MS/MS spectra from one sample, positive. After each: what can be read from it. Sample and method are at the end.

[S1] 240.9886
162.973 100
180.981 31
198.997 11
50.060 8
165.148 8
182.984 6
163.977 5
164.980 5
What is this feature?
Likely inorganic or metal-containing ion. (p = 0.80). It comes off at 11.2 min.

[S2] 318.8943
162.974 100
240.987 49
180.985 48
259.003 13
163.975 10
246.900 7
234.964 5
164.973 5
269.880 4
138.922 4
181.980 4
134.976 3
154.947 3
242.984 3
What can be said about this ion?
Likely inorganic or metal-containing ion. (p = 0.80). It comes off at 10.4 min.

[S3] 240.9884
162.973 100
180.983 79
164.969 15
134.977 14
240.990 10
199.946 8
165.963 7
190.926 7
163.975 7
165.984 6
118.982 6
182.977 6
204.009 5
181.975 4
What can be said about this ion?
Likely inorganic or metal-containing ion. (p = 0.80). It comes off at 11.8 min.

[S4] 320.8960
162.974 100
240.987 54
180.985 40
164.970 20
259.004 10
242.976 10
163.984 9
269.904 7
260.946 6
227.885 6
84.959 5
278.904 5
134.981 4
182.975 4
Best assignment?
Likely inorganic or metal-containing ion. (p = 0.80). It comes off at 11.0 min.

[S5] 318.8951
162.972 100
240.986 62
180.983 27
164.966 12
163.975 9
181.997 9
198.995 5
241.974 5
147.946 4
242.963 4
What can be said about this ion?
Likely inorganic or metal-containing ion. (p = 0.80). It comes off at 11.1 min.

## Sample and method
Species named by the depositors: Fungi
Mass spectrometer: maXis
Study design: A collection of fungal isolates from varied environments profiled by LC-MS on a maXis instrument for the GNPS platform.
Method: maXis
Study: Fungi Collection
Accession: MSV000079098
